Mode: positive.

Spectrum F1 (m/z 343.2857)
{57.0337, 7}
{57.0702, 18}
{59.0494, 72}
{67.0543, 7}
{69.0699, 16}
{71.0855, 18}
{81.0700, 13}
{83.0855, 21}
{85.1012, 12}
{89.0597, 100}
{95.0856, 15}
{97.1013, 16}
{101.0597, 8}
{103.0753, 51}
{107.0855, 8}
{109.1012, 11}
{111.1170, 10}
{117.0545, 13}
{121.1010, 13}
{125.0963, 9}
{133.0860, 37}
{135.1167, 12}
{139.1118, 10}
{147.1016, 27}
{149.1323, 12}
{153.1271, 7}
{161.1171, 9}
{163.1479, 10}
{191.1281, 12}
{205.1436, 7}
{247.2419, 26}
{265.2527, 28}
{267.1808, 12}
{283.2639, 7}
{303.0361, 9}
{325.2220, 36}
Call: Ion formula probably C20H39O4+. (p = 0.69). tR 207 s.
Peak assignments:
- 57.0337 C3H5O+
- 57.0702 C4H9+
- 59.0494 C3H7O+
- 67.0543 C5H7+
- 69.0699 C5H9+
- 71.0855 C5H11+
- 81.0700 C6H9+
- 83.0855 C6H11+
- 85.1012 C6H13+
- 95.0856 C7H11+
- 97.1013 C7H13+
- 101.0597 C5H9O2+
- 103.0753 C5H11O2+
- 107.0855 C8H11+
- 109.1012 C8H13+
- 111.1170 C8H15+
- 117.0545 C5H9O3+
- 121.1010 C9H13+
- 125.0963 C8H13O+
- 135.1167 C10H15+
- 139.1118 C9H15O+
- 147.1016 C7H15O3+
- 149.1323 C11H17+
- 153.1271 C10H17O+
- 161.1171 C8H17O3+
- 163.1479 C12H19+
- 191.1281 C9H19O4+
- 205.1436 C10H21O4+
- 247.2419 C18H31+ loss of C2H8O4
- 265.2527 C18H33O+ loss of C2H6O3
- 283.2639 C18H35O2+ loss of C2H4O2

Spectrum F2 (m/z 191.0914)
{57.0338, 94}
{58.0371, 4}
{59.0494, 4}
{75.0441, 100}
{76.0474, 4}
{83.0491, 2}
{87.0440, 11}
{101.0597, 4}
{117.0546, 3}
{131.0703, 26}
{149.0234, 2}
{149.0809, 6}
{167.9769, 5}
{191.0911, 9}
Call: C8H15O5+; most likely C8H14O5 as [M+H]+. No structure assigned. (p = 0.78). tR 208 s.
Peak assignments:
- 57.0338 C3H5O+
- 75.0441 C3H7O2+
- 87.0440 C4H7O2+
- 131.0703 C6H11O3+ loss of C2H4O2
- 149.0809 C6H13O4+ loss of C2H2O
- 191.0911 C8H15O5+ (precursor)

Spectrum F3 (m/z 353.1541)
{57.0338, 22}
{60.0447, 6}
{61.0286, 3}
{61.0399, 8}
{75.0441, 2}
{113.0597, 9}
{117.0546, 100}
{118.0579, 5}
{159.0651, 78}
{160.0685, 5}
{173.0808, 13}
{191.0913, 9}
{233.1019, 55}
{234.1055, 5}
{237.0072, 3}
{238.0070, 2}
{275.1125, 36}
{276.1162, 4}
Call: Low-mass fragments fit 117.0546 C5H9O3+, 113.0597 C6H9O2+, 60.0447 C2H6NO+, 57.0338 C3H5O+. Candidate ion formulas, none certain: C13H25N2O9+, score 0.11. tR 208 s.

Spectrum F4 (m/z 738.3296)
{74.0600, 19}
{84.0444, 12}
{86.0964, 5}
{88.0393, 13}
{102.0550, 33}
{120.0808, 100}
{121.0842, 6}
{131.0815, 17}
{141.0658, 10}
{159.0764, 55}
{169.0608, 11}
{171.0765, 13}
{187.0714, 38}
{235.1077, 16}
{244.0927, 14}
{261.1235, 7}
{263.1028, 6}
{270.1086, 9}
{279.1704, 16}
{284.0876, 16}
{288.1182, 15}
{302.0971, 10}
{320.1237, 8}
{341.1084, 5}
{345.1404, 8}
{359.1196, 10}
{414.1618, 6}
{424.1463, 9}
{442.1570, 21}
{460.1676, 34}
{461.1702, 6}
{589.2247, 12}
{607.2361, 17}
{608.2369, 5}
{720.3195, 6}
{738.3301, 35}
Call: Low-mass fragments fit 171.0765 C7H11N2O3+, 169.0608 C7H9N2O3+, 159.0764 C6H11N2O3+, 141.0658 C6H9N2O2+, 131.0815 C5H11N2O2+, 120.0808 C8H10N+, 102.0550 C4H8NO2+, 88.0393 C3H6NO2+, 84.0444 C4H6NO+, 74.0600 C3H8NO+. Often a marker: 120.0808 (phenylalanine immonium); isomers are possible. Candidate ion formulas, none certain: C31H52N3O17+, score 0.19. tR 210 s.

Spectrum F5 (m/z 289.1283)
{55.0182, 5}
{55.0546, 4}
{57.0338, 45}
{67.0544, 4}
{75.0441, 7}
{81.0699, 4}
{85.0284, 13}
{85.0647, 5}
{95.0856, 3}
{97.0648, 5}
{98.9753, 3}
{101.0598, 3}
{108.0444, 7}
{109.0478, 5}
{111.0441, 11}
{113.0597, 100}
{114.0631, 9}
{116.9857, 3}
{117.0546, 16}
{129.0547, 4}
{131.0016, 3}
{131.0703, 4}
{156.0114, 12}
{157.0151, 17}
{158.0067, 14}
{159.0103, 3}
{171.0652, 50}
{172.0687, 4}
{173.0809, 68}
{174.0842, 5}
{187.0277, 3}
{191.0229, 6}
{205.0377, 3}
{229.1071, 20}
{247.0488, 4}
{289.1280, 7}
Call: Ion formula probably C13H21O7+. (p = 0.69). tR 210 s.
Peak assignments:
- 55.0182 C3H3O+
- 57.0338 C3H5O+
- 75.0441 C3H7O2+
- 85.0284 C4H5O2+
- 85.0647 C5H9O+
- 97.0648 C6H9O+
- 111.0441 C6H7O2+
- 113.0597 C6H9O2+
- 117.0546 C5H9O3+
- 171.0652 C8H11O4+
- 173.0809 C8H13O4+
- 229.1071 C11H17O5+ loss of C2H4O2
- 289.1280 C13H21O7+ (precursor)

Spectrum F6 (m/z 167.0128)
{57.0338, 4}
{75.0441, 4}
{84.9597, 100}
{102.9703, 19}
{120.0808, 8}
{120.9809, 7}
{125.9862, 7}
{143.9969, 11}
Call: Likely inorganic or metal-containing ion. (p = 0.80). tR 212 s.

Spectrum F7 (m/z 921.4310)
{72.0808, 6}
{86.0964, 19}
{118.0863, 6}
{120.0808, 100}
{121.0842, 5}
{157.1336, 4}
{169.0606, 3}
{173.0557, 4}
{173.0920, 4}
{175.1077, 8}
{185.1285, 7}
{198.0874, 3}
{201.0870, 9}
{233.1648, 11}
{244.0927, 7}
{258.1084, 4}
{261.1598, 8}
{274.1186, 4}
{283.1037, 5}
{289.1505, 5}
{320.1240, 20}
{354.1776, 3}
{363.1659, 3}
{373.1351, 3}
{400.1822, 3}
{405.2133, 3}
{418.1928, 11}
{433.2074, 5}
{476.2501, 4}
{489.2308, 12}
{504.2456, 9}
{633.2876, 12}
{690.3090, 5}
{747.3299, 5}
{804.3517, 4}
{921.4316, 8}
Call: C40H61N10O15+; most likely C40H60N10O15 as [M+H]+. No structure assigned. (p = 0.84). tR 213 s.
Peak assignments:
- 72.0808 C4H10N+
- 86.0964 C5H12N+
- 118.0863 C5H12NO2+
- 120.0808 C8H10N+
- 173.0920 C7H13N2O3+
- 175.1077 C7H15N2O3+
- 185.1285 C9H17N2O2+
- 201.0870 C8H13N2O4+
- 233.1648 C14H21N2O+
- 244.0927 C9H14N3O5+
- 261.1598 C15H21N2O2+
- 274.1186 C14H16N3O3+
- 283.1037 C11H15N4O5+
- 289.1505 C11H21N4O5+
- 320.1240 C15H18N3O5+
- 921.4316 C40H61N10O15+ (precursor)

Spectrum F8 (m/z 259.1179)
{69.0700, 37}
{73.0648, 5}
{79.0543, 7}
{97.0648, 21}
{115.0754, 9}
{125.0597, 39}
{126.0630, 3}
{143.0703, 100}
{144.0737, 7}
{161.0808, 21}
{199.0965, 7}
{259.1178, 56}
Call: C12H19O6+; most likely C12H18O6 as [M+H]+. No structure assigned. (p = 0.82). tR 213 s.
Peak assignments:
- 69.0700 C5H9+
- 73.0648 C4H9O+
- 79.0543 C6H7+
- 97.0648 C6H9O+
- 115.0754 C6H11O2+
- 125.0597 C7H9O2+
- 143.0703 C7H11O3+
- 161.0808 C7H13O4+ loss of C5H6O2
- 199.0965 C10H15O4+ loss of C2H4O2
- 259.1178 C12H19O6+ (precursor)

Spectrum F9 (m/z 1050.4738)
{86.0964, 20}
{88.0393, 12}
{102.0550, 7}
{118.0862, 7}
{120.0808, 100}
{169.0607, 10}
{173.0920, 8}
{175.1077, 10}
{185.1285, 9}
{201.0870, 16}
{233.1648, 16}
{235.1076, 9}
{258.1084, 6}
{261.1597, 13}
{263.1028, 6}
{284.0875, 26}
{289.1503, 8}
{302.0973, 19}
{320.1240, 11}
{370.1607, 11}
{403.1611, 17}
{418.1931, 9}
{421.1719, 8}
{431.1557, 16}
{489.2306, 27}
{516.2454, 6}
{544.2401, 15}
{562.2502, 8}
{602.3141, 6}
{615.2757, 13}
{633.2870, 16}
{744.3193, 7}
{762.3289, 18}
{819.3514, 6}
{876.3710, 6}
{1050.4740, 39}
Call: Ion formula probably C45H68N11O18+. (p = 0.55). tR 214 s.
Peak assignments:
- 86.0964 C5H12N+
- 88.0393 C3H6NO2+
- 102.0550 C4H8NO2+
- 118.0862 C5H12NO2+
- 120.0808 C8H10N+
- 169.0607 C7H9N2O3+
- 173.0920 C7H13N2O3+
- 175.1077 C7H15N2O3+
- 185.1285 C9H17N2O2+
- 201.0870 C8H13N2O4+
- 233.1648 C14H21N2O+
- 235.1076 C12H15N2O3+
- 258.1084 C10H16N3O5+
- 261.1597 C15H21N2O2+
- 263.1028 C13H15N2O4+
- 284.0875 C11H14N3O6+
- 289.1503 C11H21N4O5+
- 320.1240 C15H18N3O5+
- 1050.4740 C45H68N11O18+ (precursor)

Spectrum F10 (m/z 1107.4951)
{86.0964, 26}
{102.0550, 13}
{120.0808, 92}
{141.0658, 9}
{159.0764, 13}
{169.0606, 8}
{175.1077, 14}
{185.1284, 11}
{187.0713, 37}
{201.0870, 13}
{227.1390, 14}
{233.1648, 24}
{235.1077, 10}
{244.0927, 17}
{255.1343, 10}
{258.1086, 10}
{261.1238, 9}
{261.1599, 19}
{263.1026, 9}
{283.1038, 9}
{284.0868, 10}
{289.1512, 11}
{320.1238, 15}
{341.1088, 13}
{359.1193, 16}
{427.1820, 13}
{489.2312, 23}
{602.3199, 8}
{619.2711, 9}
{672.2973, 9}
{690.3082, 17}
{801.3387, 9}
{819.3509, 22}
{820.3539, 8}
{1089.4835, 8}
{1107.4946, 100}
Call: Low-mass fragments fit 169.0606 C7H9N2O3+, 159.0764 C6H11N2O3+, 141.0658 C6H9N2O2+, 120.0808 C8H10N+, 102.0550 C4H8NO2+, 86.0964 C5H12N+. Often a marker: 120.0808 (phenylalanine immonium), 86.0964 (leucine or isoleucine immonium); isomers are possible. tR 215 s.

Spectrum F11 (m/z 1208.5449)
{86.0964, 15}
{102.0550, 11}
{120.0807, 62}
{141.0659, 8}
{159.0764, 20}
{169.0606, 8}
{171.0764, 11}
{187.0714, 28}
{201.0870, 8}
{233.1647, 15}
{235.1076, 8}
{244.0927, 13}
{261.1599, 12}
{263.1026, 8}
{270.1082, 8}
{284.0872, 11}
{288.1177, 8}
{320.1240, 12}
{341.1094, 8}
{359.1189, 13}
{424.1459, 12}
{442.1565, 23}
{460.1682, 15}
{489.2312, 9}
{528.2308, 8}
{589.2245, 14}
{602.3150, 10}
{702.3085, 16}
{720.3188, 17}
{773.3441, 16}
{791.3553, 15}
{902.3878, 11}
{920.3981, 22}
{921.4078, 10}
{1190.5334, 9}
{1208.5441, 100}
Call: Losses from the precursor: H2O to 1190.5334. Low-mass fragments fit 171.0764 C7H11N2O3+, 169.0606 C7H9N2O3+, 159.0764 C6H11N2O3+, 141.0659 C6H9N2O2+, 120.0807 C8H10N+, 102.0550 C4H8NO2+, 86.0964 C5H12N+. Often a marker: 120.0807 (phenylalanine immonium), 86.0964 (leucine or isoleucine immonium); isomers are possible. tR 215 s.

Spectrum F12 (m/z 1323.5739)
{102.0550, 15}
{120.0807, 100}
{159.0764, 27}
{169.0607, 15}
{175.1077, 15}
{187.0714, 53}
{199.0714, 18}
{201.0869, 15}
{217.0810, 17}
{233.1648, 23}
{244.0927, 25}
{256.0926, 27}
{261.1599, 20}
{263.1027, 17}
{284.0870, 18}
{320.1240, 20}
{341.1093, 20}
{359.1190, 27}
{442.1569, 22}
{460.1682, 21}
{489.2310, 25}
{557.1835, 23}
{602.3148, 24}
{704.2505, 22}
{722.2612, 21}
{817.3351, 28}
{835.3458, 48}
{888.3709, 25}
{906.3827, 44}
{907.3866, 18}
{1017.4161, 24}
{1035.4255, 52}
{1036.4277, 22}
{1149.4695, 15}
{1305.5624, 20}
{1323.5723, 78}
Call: Losses from the precursor: H2O to 1305.5624. Low-mass fragments fit 169.0607 C7H9N2O3+, 159.0764 C6H11N2O3+, 120.0807 C8H10N+, 102.0550 C4H8NO2+. Often a marker: 120.0807 (phenylalanine immonium); isomers are possible. tR 216 s.

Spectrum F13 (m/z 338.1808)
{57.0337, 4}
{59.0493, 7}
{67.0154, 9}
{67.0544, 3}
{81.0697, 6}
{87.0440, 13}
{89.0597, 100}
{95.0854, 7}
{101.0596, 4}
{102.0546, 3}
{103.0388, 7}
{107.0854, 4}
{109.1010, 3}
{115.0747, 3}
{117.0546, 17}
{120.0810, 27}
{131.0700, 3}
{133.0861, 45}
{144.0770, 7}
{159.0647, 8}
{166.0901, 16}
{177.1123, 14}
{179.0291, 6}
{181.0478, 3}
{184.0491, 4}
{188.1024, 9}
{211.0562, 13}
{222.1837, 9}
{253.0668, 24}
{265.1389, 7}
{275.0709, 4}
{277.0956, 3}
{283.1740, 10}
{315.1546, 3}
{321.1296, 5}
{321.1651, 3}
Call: Ion formula probably C14H28NO8+. (p = 0.76). tR 218 s.
Peak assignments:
- 59.0493 C3H7O+
- 81.0697 C6H9+
- 87.0440 C4H7O2+
- 89.0597 C4H9O2+
- 95.0854 C7H11+
- 103.0388 C4H7O3+
- 107.0854 C8H11+
- 117.0546 C5H9O3+
- 120.0810 C8H10N+
- 133.0861 C6H13O3+
- 159.0647 C7H11O4+
- 177.1123 C8H17O4+
- 283.1740 C12H27O7+ loss of C2HNO

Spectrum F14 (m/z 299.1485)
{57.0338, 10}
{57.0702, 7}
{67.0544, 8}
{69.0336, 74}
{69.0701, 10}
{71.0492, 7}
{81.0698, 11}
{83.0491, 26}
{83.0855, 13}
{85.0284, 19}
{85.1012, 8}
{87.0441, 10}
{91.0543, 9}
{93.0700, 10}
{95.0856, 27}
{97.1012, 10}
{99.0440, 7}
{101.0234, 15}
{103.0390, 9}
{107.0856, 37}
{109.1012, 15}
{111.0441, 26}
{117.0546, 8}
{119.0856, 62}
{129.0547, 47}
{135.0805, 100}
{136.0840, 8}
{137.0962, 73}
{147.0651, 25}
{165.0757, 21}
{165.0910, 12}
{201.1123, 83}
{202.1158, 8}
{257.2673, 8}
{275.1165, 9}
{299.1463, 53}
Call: Losses from the precursor: C6H10O5 to 137.0962, C6H12O6 to 119.0856. Candidate ion formulas, none certain: C15H23O6+, score 0.84. The first would be C15H22O6 as [M+H]+. If C15H23O6+: main product ions: 201.1123 C10H17O4+, 165.0910 C10H13O2+, 165.0757 C6H13O5+, 147.0651 C6H11O4+, 137.0962 C9H13O+, 135.0805 C9H11O+, 129.0547 C6H9O3+, 119.0856 C9H11+, 117.0546 C5H9O3+, 111.0441 C6H7O2+, 109.1012 C8H13+, 107.0856 C8H11+, 103.0390 C4H7O3+, 101.0234 C4H5O3+, 99.0440 C5H7O2+, 97.1012 C7H13+, 95.0856 C7H11+, 93.0700 C7H9+, 91.0543 C7H7+, 87.0441 C4H7O2+, 85.1012 C6H13+, 85.0284 C4H5O2+, 83.0855 C6H11+, 83.0491 C5H7O+, 81.0698 C6H9+, 71.0492 C4H7O+, 69.0701 C5H9+, 69.0336 C4H5O+, 67.0544 C5H7+, 57.0702 C4H9+, 57.0338 C3H5O+. tR 219 s.

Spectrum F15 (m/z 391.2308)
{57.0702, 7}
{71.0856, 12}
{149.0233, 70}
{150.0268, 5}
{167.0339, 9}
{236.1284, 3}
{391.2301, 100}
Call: Ion formula probably C17H36NaO8+. Another ion of the same compound would help confirm this. tR 219 s.

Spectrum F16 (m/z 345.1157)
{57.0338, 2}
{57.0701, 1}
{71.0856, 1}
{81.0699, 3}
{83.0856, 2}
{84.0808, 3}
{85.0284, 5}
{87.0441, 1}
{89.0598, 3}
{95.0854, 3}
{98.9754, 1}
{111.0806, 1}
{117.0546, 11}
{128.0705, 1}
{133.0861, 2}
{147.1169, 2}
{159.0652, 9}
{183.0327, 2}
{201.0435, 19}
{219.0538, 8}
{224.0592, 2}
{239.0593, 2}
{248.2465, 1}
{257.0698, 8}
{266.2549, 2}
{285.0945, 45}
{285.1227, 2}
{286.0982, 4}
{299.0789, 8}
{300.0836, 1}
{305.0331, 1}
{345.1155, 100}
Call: Ion formula probably C13H22NaO9+. The call may need more than this one scan. (p = 0.52). tR 220 s.
Peak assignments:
- 57.0338 C3H5O+
- 81.0699 C6H9+
- 83.0856 C6H11+
- 85.0284 C4H5O2+
- 89.0598 C4H9O2+
- 95.0854 C7H11+
- 117.0546 C5H9O3+
- 147.1169 C11H15+
- 159.0652 C7H11O4+
- 285.0945 C11H18NaO7+ loss of C2H4O2
- 345.1155 C13H22NaO9+ (precursor)

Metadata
Source: Baboon
Instrument: Q Exactive
Study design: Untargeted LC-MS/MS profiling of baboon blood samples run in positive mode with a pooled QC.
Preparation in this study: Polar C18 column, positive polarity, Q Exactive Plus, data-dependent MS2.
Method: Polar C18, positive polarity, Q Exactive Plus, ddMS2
Material: blood
Study: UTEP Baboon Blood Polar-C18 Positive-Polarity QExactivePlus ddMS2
